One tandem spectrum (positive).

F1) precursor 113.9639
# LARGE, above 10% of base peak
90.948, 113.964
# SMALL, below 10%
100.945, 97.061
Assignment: Likely iron adduct ion: FeC2H4NO+. This scan alone may not settle the call. Retention time: 12.0 min.

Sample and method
Organism or sample type: Homo sapiens
Instrument: maXis
Preparation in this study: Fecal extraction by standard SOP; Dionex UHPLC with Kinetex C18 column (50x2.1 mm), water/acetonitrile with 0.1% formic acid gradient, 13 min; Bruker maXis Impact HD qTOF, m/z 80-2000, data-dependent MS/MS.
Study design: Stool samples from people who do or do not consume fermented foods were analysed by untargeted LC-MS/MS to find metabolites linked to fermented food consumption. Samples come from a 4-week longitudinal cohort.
Sample metadata: material: feces
Project: Danone fermentation study
Accession: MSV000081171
